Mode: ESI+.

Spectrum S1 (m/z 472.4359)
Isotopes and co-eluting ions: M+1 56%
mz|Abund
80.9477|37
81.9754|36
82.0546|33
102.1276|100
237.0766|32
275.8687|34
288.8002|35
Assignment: Ion formula probably C28H58NO4+. This scan alone may not settle the call. Some main peaks are unassigned, so the spectrum may be mixed. tR 17.3 min. Energy setting: 21.

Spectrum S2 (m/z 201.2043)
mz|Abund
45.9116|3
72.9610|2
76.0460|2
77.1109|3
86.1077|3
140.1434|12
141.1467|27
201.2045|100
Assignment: Ion formula C12H26NO+; adduct and structure open. What was isolated is the M+1 isotope of that ion. tR 17.3 min. Energy setting: 21.

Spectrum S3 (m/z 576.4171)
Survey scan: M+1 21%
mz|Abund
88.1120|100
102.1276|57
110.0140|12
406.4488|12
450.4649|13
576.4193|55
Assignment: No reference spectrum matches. No formula scored well. tR 17.3 min. Energy setting: 21.

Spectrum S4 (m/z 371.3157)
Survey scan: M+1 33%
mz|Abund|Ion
71.0856|20|C5H11+
97.9122|13|
111.0442|40|C6H7O2+
129.0546|100|C6H9O3+
147.0656|34|C6H11O4+
176.8157|15|
183.7949|13|
202.0657|19|
236.7423|14|
259.1894|24|C14H27O4+ from *OC(=O)CCCCC(=O)OCC(CC)CCCC
355.0691|19|
371.3169|38|C22H43O4+ (precursor)
Assignment: Likely Di(2-ethylhexyl) adipate, CCCCC(CC)COC(=O)CCCCC(=O)OCC(CC)CCCC (C22H42O4, [M+H]+). Likely class: Fatty Acyls. Estimated probability 0.87. tR 17.3 min. Energy setting: 21.
Possible structures for C22H42O4 [M+H]+ (probability): 87% Di(2-ethylhexyl) adipate, CCCCC(CC)COC(=O)CCCCC(=O)OCC(CC)CCCC | 3% Dioctyl adipate, CCCCCCCCOC(=O)CCCCC(=O)OCCCCCCCC | 10% not listed

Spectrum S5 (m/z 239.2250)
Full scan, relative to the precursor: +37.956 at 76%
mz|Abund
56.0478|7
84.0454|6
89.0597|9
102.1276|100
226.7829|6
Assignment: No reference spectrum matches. No formula scored well. tR 17.3 min. Energy setting: 21.

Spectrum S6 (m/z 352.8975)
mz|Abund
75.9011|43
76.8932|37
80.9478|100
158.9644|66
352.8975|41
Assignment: Reads as inorganic or metal-containing ion. Estimated probability 0.65. tR 17.3 min. Energy setting: 21.

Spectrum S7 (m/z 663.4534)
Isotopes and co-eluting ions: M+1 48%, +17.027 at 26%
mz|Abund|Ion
439.2028|7|C26H32O4P+
495.2656|59|C30H40O4P+ loss of C12H24
496.2685|2|
551.3280|62|C34H48O4P+ loss of C8H16
552.3323|2|
607.3906|51|C38H56O4P+ loss of C4H8
608.3951|3|
663.4532|100|C42H64O4P+ (precursor)
Assignment: Likely Tris(2,4-di-tert-butylphenyl)phosphate, CC(C)(C)c1ccc(OP(=O)(Oc2ccc(C(C)(C)C)cc2C(C)(C)C)Oc2ccc(C(C)(C)C)cc2C(C)(C)C)c(C(C)(C)C)c1 (C42H63O4P, [M+H]+). Likely class: Organic phosphoric acids and derivatives. Estimated probability 0.81. tR 17.2 min. Energy setting: 21.
Possible structures for C42H63O4P [M+H]+ (probability): 81% Tris(2,4-di-tert-butylphenyl)phosphate, CC(C)(C)c1ccc(OP(=O)(Oc2ccc(C(C)(C)C)cc2C(C)(C)C)Oc2ccc(C(C)(C)C)cc2C(C)(C)C)c(C(C)(C)C)c1 | 19% not listed

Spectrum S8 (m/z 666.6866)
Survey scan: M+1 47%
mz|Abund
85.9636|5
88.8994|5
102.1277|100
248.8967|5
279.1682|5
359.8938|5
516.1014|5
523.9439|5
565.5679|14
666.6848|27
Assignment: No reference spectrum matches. Candidate ion formulas, none certain: C42H88N3O2+ (47% of fragment height). tR 17.2 min. Energy setting: 21.

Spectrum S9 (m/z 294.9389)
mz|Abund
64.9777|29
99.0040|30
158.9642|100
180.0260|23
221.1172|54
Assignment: Reads as salt cluster ion (C4O4F6Na3+). This scan alone may not settle the call. Estimated probability 0.93. tR 17.2 min. Energy setting: 21.

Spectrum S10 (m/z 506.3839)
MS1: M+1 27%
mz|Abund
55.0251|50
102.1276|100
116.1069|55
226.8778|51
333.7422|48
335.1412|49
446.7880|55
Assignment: Ion formula probably C30H52NO5+. Some main peaks are unassigned, so the spectrum may be mixed. tR 17.3 min. Energy setting: 21.

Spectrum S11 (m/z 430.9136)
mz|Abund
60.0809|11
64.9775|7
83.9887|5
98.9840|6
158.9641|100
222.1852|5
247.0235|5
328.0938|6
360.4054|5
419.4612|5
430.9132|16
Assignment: Reads as inorganic or metal-containing ion. This scan alone may not settle the call. Estimated probability 0.78. tR 17.3 min. Energy setting: 21.

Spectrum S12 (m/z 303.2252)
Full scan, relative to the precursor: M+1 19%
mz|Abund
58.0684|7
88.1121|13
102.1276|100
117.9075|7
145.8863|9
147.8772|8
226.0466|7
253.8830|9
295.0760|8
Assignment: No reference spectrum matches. No formula scored well. tR 17.3 min. Energy setting: 21.

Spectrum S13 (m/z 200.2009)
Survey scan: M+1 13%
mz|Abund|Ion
84.0807|1|
140.1434|32|C9H18N+ loss of C3H8O
168.1749|1|
200.2009|100|C12H26NO+ (precursor)
Assignment: Ion C12H26NO+, likely [M+H]+ of C12H25NO; structure open. Estimated probability 0.76. tR 17.3 min. Energy setting: 21.

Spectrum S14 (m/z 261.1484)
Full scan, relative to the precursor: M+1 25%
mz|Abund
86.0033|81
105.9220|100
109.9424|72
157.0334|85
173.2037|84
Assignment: Ion formula probably C16H21O3+. This scan alone may not settle the call. tR 17.3 min. Energy setting: 21.

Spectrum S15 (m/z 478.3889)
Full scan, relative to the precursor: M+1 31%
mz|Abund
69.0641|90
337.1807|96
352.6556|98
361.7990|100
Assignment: Ion formula probably C29H52NO4+. Some main peaks are unassigned, so the spectrum may be mixed. tR 17.2 min. Energy setting: 21.

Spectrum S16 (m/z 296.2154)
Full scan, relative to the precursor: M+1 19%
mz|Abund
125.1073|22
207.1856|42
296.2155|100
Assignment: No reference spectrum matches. Candidate ion formulas, none certain: C16H30N3S+ (90% of fragment height). Top candidate: [M+H]+ of C16H29N3S. If C16H30N3S+: peaks explained: 207.1856 C13H23N2+, 125.1073 C7H13N2+. tR 17.3 min. Energy setting: 21.

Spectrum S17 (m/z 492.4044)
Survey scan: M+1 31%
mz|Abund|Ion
85.1013|4|C6H13+
102.1277|100|
492.4043|7|C30H54NO4+ (precursor)
Assignment: Ion formula probably C30H54NO4+. This scan alone may not settle the call. Estimated probability 0.80. tR 17.2 min. Energy setting: 21.

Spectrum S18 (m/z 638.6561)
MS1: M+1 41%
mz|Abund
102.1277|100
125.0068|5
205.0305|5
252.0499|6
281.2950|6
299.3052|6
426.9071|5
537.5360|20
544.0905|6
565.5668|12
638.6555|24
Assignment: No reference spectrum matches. Candidate ion formulas, none certain: C40H84N3O2+ (66% of fragment height). If C40H84N3O2+: peaks explained: 565.5668 C36H73N2O2+, 537.5360 C34H69N2O2+, 299.3052 C18H39N2O+, 281.2950 C18H37N2+, 102.1277 C6H16N+. tR 17.2 min. Energy setting: 21.

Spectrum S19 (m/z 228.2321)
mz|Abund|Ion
74.0414|3|
90.8822|3|
107.8570|3|
168.1746|18|C11H22N+ loss of C3H8O
228.2320|100|C14H30NO+ (precursor)
Assignment: Ion C14H30NO+, likely [M+H]+ of C14H29NO; structure open. Estimated probability 0.71. tR 17.2 min. Energy setting: 21.

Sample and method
Species: Homo sapiens; human cytomegalovirus
Mass spectrometer: Thermo Orbitrap Exploris 240
Method: positive mode, reversed phase C18
Material: cultured primary fibroblast cells
Time: 72 hours post infection
Strain: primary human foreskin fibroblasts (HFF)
Treatment: HCMV infection with vehicle (water)
Sample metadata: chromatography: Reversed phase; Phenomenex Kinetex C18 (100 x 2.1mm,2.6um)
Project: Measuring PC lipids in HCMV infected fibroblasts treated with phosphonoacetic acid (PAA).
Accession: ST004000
